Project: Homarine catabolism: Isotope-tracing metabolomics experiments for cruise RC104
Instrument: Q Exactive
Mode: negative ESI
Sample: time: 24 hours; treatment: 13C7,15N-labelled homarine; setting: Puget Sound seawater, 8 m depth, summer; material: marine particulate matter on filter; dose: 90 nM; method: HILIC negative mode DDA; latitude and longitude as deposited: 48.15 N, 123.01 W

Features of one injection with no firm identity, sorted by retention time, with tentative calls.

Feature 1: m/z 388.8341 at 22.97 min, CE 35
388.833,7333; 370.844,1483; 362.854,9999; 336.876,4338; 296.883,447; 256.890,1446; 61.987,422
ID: Reads as inorganic or metal-containing ion. Confidence 0.80.

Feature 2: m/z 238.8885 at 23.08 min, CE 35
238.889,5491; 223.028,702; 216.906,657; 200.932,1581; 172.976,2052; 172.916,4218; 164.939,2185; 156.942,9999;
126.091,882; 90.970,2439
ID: Reads as inorganic or metal-containing ion. Confidence 0.80.

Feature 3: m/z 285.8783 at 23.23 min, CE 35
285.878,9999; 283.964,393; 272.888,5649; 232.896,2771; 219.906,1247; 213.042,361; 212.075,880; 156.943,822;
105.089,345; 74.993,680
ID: Reads as inorganic or metal-containing ion. Confidence 0.80.

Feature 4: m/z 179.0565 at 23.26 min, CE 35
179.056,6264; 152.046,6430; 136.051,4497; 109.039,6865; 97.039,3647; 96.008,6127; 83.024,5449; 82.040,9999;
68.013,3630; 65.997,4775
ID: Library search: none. No confident formula. Losses from the precursor: HCN to 152.046, HNCO to 136.051.

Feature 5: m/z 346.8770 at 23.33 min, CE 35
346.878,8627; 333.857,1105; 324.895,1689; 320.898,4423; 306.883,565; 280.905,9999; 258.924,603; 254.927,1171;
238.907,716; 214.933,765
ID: Reads as inorganic or metal-containing ion. Confidence 0.80.

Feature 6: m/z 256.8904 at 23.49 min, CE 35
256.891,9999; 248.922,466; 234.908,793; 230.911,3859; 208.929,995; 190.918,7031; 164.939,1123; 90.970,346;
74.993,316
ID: Reads as inorganic or metal-containing ion. Confidence 0.80.

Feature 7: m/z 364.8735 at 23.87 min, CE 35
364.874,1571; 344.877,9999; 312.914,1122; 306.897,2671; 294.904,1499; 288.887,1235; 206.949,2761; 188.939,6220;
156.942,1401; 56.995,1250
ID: Reads as inorganic or metal-containing ion. Confidence 0.80.

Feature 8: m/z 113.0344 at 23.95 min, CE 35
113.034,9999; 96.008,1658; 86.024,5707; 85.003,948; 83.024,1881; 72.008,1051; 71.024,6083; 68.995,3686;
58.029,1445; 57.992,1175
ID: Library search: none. No confident formula. Losses from the precursor: NH3 to 96.008, HCN to 86.024, CH2O to 83.024, C2H2O to 71.024.

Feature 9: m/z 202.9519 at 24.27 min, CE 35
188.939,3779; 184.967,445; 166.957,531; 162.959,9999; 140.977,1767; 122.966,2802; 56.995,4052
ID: Reads as inorganic or metal-containing ion. Confidence 0.80.

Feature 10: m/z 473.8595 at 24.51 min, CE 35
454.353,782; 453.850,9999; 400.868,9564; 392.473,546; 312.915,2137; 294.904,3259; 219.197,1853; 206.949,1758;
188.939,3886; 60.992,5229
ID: Reads as inorganic or metal-containing ion. Confidence 0.80.

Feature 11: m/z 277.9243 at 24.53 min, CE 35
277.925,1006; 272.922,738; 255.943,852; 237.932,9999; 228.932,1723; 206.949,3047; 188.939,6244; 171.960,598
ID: Reads as inorganic or metal-containing ion. Confidence 0.80.

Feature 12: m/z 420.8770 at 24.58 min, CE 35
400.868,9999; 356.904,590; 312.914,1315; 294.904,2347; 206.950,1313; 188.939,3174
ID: Reads as inorganic or metal-containing ion. Confidence 0.80. The spectrum may be mixed.

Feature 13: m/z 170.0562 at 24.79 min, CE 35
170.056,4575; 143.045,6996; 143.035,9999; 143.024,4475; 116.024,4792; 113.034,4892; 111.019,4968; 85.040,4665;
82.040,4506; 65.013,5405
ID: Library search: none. No confident formula. Losses from the precursor: HCN to 143.045, 3 H2O to 116.024.

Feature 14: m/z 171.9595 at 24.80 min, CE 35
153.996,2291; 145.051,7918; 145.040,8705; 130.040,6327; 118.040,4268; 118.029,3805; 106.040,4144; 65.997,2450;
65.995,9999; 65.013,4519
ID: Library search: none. No confident formula.

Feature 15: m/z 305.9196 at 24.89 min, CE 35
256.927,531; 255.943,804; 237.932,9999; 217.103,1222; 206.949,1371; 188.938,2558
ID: Reads as inorganic or metal-containing ion. Confidence 0.80.

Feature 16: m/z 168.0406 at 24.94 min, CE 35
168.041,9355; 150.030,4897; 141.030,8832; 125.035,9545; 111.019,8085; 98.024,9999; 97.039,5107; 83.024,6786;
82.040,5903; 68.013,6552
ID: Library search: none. No confident formula. Losses from the precursor: H2O to 150.030, HCN to 141.030, HNCO to 125.035, C3H2O3 to 82.040.

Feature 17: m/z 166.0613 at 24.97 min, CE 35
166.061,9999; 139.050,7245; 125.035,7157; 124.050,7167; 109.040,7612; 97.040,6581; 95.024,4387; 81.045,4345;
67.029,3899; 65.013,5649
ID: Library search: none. No confident formula. Losses from the precursor: HCN to 139.050, C2H2O to 124.050.

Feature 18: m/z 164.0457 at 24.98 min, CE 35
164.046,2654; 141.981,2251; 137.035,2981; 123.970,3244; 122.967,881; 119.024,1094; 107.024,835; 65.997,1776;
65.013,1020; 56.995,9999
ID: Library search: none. No confident formula. Losses from the precursor: HCN to 137.035, CH3NO to 119.024.
